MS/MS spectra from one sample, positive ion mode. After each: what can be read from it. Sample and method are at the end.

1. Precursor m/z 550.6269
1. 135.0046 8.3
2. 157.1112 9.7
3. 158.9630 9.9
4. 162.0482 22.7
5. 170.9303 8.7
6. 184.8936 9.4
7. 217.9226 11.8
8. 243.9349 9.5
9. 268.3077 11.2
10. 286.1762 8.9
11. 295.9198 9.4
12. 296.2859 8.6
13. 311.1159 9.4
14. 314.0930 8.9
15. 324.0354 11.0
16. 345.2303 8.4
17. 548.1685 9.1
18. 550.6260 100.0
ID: Ion formula probably C38H80N+. A better scan would help confirm this. It comes off at 724 s.

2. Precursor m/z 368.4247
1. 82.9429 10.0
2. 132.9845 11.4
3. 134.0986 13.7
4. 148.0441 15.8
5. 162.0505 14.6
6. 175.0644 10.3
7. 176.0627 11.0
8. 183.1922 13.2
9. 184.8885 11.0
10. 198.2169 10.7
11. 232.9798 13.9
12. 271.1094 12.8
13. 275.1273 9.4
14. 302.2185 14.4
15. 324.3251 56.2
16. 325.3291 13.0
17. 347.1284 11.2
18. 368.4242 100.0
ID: Ion formula probably C25H54N+. A better scan would help confirm this. Some main peaks are unassigned, so the spectrum may be mixed. It comes off at 735 s.

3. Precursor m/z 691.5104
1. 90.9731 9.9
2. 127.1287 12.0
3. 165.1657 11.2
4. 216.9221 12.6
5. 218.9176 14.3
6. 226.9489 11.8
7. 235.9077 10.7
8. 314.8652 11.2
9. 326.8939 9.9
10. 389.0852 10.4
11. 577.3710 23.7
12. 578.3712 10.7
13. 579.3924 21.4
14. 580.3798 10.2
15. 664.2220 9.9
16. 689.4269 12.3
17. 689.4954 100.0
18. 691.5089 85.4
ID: Ion formula probably C39H72NaO8+. This ion alone may not settle the call. It comes off at 740 s.

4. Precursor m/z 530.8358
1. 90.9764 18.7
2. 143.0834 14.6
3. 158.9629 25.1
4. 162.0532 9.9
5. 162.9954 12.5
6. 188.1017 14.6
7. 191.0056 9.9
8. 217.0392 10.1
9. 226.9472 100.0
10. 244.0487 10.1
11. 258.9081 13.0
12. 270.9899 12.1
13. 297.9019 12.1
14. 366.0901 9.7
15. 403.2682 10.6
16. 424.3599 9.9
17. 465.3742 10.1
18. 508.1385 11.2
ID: No confident match or formula. It comes off at 753 s.

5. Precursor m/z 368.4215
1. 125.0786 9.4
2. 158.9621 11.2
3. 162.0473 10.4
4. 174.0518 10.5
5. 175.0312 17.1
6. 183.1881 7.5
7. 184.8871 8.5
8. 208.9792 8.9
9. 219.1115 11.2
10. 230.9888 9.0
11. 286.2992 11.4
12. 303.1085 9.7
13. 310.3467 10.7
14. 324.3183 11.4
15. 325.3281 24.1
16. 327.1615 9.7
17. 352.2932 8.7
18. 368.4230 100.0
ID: Ion formula probably C25H54N+. A better scan would help confirm this. It comes off at 765 s.

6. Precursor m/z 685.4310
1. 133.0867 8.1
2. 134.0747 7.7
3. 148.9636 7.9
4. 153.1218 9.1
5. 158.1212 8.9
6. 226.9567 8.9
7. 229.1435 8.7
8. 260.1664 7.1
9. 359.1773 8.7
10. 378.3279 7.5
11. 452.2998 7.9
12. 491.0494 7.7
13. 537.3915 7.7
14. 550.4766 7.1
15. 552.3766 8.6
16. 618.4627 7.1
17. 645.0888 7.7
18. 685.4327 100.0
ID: Ion formula probably C42H63NaO4P+. This ion alone may not settle the call. It comes off at 775 s.

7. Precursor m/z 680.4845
1. 312.0338 11.3
2. 411.9214 9.3
3. 439.2133 13.9
4. 495.2691 72.3
5. 496.2714 31.0
6. 551.3306 100.0 C34H48O4P+
7. 552.3331 21.1
8. 607.3912 61.3 C38H56O4P+ (C4H11N lost)
9. 607.5382 10.4
10. 608.3946 24.0
11. 609.3995 14.6 C38H58O4P+ (C4H9N lost)
12. 615.3837 11.5
13. 663.4559 46.1 C42H64O4P+ (NH3 lost)
14. 664.4653 14.7
15. 665.4650 22.4
16. 677.4122 33.3
17. 678.4146 25.4
18. 680.4806 11.6 precursor
ID: Likely Tris(2,4-di-tert-butylphenyl)phosphate, CC(C)(C)c1ccc(OP(=O)(Oc2ccc(C(C)(C)C)cc2C(C)(C)C)Oc2ccc(C(C)(C)C)cc2C(C)(C)C)c(C(C)(C)C)c1 or a close isomer (C42H63O4P, [M+NH4]+). It comes off at 778 s.
Structure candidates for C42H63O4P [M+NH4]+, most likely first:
- 0.41 Tris(2,4-di-tert-butylphenyl)phosphate, CC(C)(C)c1ccc(OP(=O)(Oc2ccc(C(C)(C)C)cc2C(C)(C)C)Oc2ccc(C(C)(C)C)cc2C(C)(C)C)c(C(C)(C)C)c1
- 0.59 other

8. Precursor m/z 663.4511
1. 117.0890 6.5
2. 157.1031 5.7
3. 208.8445 6.8
4. 225.0128 6.0
5. 311.1673 6.1
6. 439.1974 12.7
7. 495.2659 100.0 C30H40O4P+
8. 496.2660 32.8
9. 497.3907 6.0
10. 510.5542 10.4
11. 511.5585 6.5
12. 551.3232 66.7 C34H48O4P+
13. 552.3290 22.3
14. 553.3279 9.5
15. 607.3873 44.5 C38H56O4P+ (C4H8 lost)
16. 608.3861 11.1
17. 612.4084 6.7
18. 663.4536 14.6 precursor
ID: Likely Tris(2,4-di-tert-butylphenyl)phosphate, CC(C)(C)c1ccc(OP(=O)(Oc2ccc(C(C)(C)C)cc2C(C)(C)C)Oc2ccc(C(C)(C)C)cc2C(C)(C)C)c(C(C)(C)C)c1 or a close isomer (C42H63O4P, [M+H]+). Likely class: Organic phosphoric acids and derivatives. It comes off at 780 s.
Structure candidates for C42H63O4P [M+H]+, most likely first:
- 0.39 Tris(2,4-di-tert-butylphenyl)phosphate, CC(C)(C)c1ccc(OP(=O)(Oc2ccc(C(C)(C)C)cc2C(C)(C)C)Oc2ccc(C(C)(C)C)cc2C(C)(C)C)c(C(C)(C)C)c1
- 0.61 other

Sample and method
Source: Pseudomonas aeruginosa
MS platform: maXis
Preparation in this study: Isolates grown on Todd Hewitt agar plates, extracted and analyzed by LC-MS on a maXis qTOF.
Sample: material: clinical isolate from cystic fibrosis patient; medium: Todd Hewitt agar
Dataset: CF Strains Todd Hewitt Agar
